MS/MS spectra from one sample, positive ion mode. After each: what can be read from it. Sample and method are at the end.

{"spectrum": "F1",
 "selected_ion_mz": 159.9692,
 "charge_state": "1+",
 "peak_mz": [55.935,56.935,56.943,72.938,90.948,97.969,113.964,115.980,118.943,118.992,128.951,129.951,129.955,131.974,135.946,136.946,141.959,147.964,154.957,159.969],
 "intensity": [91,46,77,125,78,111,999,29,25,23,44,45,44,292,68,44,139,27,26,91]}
Likely inorganic or metal-containing ion. (p = 0.80). tR 24.8 min.

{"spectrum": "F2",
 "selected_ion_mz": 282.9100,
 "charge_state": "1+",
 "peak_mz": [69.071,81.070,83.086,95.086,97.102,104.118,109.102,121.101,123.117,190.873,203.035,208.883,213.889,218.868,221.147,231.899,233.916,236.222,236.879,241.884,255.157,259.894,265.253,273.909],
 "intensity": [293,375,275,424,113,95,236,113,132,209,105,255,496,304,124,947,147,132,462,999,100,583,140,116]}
Likely inorganic or metal-containing ion. (p = 0.80). tR 24.8 min.

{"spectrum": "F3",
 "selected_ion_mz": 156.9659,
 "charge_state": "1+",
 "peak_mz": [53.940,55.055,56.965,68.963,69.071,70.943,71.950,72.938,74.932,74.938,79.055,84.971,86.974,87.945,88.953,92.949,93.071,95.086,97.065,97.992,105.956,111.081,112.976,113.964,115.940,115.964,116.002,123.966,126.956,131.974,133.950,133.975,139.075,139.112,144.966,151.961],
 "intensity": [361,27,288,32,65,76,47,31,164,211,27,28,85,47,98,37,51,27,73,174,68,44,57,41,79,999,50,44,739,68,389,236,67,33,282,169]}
Likely inorganic or metal-containing ion. (p = 0.80). tR 24.8 min.

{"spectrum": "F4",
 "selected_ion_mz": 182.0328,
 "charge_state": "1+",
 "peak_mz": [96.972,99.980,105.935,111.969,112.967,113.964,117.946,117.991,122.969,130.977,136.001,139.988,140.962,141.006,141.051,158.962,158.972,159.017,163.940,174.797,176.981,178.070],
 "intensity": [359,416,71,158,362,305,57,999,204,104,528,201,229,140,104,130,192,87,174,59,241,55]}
Likely inorganic or metal-containing ion. (p = 0.80). tR 24.8 min.

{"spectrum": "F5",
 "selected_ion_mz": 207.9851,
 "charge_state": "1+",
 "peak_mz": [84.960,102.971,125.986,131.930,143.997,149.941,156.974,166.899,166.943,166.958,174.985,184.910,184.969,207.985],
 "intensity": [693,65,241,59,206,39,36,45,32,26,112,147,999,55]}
Likely inorganic or metal-containing ion. (p = 0.80). tR 24.8 min.

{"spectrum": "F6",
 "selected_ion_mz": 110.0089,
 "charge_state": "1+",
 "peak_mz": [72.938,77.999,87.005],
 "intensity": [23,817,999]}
Probably not a sample metabolite as such: magnesium adduct ion, MgC3H4NO2+. (p = 0.76). tR 24.8 min.

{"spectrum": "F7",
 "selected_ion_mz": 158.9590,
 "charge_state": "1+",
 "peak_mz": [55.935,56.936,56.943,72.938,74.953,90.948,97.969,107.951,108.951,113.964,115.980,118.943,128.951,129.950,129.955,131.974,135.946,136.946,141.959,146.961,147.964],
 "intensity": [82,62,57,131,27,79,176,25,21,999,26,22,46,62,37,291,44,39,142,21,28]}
Likely inorganic or metal-containing ion. (p = 0.80). tR 24.8 min.

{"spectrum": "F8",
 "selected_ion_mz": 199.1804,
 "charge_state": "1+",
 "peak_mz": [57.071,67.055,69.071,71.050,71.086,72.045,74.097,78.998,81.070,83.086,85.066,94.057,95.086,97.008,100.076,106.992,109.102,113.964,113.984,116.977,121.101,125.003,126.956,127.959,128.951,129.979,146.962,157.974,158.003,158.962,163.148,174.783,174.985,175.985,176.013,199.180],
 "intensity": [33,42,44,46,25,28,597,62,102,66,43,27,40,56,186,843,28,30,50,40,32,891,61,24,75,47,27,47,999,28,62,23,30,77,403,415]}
C11H23N2O+; most likely C11H22N2O as [M+H]+. No structure assigned. Much of the strong signal is not assigned to this ion. tR 24.8 min.

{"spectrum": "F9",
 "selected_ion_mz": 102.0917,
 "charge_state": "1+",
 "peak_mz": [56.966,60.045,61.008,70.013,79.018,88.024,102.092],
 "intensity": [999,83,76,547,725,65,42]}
Ion formula probably C5H12NO+. May be an in-source fragment. Much of the strong signal is not assigned to this ion. tR 24.8 min.

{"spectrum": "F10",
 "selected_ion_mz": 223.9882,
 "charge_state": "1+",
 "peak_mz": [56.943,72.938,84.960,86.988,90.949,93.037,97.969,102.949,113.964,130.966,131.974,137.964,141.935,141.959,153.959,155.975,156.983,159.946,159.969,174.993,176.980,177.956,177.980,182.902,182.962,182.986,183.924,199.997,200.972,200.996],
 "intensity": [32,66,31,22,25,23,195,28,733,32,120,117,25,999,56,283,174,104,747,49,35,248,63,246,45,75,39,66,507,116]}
Likely inorganic or metal-containing ion. (p = 0.80). tR 24.7 min.

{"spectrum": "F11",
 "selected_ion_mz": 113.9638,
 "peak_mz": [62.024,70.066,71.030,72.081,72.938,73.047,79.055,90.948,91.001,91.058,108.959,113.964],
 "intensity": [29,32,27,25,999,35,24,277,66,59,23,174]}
Probably not a sample metabolite as such: iron adduct ion, FeC2H4NO+. (p = 0.97). tR 24.7 min.

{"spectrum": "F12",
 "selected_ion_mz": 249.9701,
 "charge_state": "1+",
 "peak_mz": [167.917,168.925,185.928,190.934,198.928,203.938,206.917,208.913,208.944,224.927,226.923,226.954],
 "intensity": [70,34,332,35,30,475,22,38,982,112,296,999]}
Likely inorganic or metal-containing ion. (p = 0.80). tR 24.8 min.

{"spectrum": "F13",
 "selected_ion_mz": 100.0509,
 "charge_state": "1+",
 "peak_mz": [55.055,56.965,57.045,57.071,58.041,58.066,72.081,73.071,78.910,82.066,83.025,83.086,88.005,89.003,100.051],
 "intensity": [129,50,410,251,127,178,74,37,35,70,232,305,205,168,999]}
Ion formula probably C3H6N3O+. The call may need more than this one scan. tR 24.7 min.

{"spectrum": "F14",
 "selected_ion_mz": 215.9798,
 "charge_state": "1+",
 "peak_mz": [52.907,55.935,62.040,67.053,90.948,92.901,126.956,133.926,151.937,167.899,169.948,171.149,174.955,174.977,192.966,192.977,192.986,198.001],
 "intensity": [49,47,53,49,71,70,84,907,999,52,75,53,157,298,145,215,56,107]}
Likely inorganic or metal-containing ion. (p = 0.80). tR 24.8 min.

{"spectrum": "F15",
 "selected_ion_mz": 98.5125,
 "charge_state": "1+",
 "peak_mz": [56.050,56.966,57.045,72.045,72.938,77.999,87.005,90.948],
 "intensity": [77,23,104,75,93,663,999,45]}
Unknown. tR 24.8 min.

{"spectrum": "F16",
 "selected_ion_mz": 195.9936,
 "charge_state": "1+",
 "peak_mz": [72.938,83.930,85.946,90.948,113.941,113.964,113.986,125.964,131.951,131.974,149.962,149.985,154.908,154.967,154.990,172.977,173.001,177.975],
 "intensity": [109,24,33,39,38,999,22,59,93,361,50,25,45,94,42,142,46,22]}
Likely inorganic or metal-containing ion. (p = 0.80). tR 24.7 min.

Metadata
Mass spectrometer: Q Exactive
Run details: run type: blank; method: C18 reversed phase UPLC, positive mode, Q Exactive
Study: Massive Cotton pos gutcontent faeces
